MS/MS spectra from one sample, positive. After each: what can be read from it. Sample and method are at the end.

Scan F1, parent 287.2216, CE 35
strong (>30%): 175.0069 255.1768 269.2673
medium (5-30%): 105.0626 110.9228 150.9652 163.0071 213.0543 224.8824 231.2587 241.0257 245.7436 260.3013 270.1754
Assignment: Ion formula probably C16H31O4+. Much of the strong signal is not assigned to this ion. Eluted at 79.8 min.

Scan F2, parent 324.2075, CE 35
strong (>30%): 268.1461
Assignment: Ion formula probably C20H26N3O+. This scan alone may not settle the call. Eluted at 80.3 min.

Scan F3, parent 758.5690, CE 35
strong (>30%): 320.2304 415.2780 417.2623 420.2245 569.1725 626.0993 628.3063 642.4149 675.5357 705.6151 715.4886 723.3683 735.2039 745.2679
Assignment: Ion formula probably C42H81NO8P+. Much of the strong signal is not assigned to this ion. Eluted at 80.9 min.

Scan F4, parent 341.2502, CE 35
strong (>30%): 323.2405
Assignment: Precursor loses H2O to 323.2405. Formula candidates: C20H37O2S+ 0.10. Eluted at 79.7 min.

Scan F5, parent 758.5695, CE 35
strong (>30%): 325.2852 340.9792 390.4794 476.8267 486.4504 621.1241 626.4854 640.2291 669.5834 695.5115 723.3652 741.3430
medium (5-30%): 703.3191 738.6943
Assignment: Ion formula probably C42H81NO8P+. This scan alone may not settle the call. Much of the strong signal is not assigned to this ion. Eluted at 81.9 min.

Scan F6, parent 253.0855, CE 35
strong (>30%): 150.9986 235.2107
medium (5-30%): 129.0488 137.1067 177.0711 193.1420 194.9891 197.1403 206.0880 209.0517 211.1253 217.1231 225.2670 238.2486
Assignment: Ion formula probably C16H13O3+. Another ion of the same compound would help confirm this. Much of the strong signal is not assigned to this ion. Eluted at 82.5 min.

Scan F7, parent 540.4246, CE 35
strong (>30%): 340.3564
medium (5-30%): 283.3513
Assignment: Formula candidates: C31H58NO6+ 0.48. Eluted at 81.4 min.

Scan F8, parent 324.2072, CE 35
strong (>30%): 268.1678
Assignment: Ion formula probably C20H26N3O+. This scan alone may not settle the call. Eluted at 79.8 min.

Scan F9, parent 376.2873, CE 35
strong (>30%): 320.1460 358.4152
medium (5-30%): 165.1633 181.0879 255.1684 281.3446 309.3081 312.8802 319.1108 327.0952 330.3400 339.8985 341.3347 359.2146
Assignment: No annotation. Eluted at 81.6 min.

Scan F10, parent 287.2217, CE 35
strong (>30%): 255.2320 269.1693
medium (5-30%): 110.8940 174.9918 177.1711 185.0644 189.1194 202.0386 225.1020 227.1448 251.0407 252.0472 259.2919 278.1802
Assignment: Ion formula probably C16H31O4+. Much of the strong signal is not assigned to this ion. Eluted at 80.5 min.

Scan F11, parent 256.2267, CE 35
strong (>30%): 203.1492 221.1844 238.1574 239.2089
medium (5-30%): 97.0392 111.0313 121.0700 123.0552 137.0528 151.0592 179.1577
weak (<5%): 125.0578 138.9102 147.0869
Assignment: Unknown. The spectrum may be mixed. Eluted at 80.5 min.

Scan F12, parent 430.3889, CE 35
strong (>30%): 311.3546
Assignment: Ion formula probably C25H52NO4+. Eluted at 80.7 min.

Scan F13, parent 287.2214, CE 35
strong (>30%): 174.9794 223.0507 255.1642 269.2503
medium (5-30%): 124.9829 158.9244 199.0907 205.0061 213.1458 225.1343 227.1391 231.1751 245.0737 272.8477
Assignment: Ion formula probably C16H31O4+. Much of the strong signal is not assigned to this ion. Eluted at 81.0 min.

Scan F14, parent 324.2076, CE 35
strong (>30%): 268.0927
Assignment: Ion formula probably C20H26N3O+. This scan alone may not settle the call. Much of the strong signal is not assigned to this ion. Eluted at 82.9 min.

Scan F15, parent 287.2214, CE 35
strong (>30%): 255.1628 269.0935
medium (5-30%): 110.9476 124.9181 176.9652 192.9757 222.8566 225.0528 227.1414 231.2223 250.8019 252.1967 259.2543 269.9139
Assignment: Ion formula probably C16H31O4+. Much of the strong signal is not assigned to this ion. Eluted at 82.7 min.

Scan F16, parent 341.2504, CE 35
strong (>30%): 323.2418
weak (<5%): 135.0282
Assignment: Formula candidates: C20H37O2S+ 0.16. Eluted at 79.3 min.

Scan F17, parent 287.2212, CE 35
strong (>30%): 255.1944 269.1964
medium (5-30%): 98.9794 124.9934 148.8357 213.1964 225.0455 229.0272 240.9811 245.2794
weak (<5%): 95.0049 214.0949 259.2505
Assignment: Ion formula probably C16H31O4+. Eluted at 81.6 min.
Peak assignments: 255.1944 = C15H27O3+ (CH4O lost)

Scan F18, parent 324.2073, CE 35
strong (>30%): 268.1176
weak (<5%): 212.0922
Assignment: Ion formula probably C20H26N3O+. This scan alone may not settle the call. Much of the strong signal is not assigned to this ion. Eluted at 80.3 min.

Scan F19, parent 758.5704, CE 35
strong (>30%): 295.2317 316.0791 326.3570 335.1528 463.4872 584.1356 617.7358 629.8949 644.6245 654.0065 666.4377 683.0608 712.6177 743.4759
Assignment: Ion formula probably C42H81NO8P+. This scan alone may not settle the call. Much of the strong signal is not assigned to this ion. Eluted at 79.9 min.

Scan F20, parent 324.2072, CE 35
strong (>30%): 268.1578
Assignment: Ion formula probably C20H26N3O+. This scan alone may not settle the call. Eluted at 83.0 min.
Peak assignments: 268.1578 = C17H20N2O+•

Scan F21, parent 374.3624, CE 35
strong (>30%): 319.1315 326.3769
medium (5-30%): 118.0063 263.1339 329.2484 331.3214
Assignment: Ion formula probably C22H48NO3+. Eluted at 79.0 min.

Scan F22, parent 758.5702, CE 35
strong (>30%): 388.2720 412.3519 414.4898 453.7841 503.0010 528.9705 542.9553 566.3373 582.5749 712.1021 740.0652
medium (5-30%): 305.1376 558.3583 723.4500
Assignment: Ion formula probably C42H81NO8P+. Much of the strong signal is not assigned to this ion. Eluted at 82.6 min.

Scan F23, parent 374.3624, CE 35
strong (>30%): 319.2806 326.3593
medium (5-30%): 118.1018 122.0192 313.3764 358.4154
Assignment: Ion formula probably C22H48NO3+. This scan alone may not settle the call. Much of the strong signal is not assigned to this ion. Eluted at 79.1 min.

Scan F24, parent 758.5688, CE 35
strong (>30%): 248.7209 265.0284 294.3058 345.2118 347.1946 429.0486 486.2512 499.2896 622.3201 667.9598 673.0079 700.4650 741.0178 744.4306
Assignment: Ion formula probably C42H81NO8P+. This scan alone may not settle the call. Much of the strong signal is not assigned to this ion. Eluted at 79.9 min.

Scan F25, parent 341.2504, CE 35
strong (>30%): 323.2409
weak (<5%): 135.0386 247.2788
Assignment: Precursor loses H2O to 323.2409. Formula candidates: C20H37O2S+ 0.27. Eluted at 81.1 min.

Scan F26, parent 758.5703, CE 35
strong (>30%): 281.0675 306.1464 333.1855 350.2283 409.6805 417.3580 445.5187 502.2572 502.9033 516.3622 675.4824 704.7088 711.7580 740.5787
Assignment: Ion formula probably C42H81NO8P+. This scan alone may not settle the call. Eluted at 81.3 min.

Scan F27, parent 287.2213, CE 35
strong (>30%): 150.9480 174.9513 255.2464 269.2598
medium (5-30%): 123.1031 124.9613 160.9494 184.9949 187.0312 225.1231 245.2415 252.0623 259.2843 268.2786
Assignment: Ion formula probably C16H31O4+. Eluted at 79.8 min.

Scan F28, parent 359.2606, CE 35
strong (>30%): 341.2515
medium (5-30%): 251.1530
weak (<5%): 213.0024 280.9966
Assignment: Formula candidates: C20H39O3S+ 0.25. Eluted at 82.6 min.

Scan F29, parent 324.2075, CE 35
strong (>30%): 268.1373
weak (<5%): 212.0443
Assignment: Ion formula probably C20H26N3O+. This scan alone may not settle the call. Much of the strong signal is not assigned to this ion. Eluted at 79.9 min.

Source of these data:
MS platform: LTQ-FT (Thermo Fisher Scientific)
Sample: a blank or control run
Data set: LC-MS analysis of parsley
Repository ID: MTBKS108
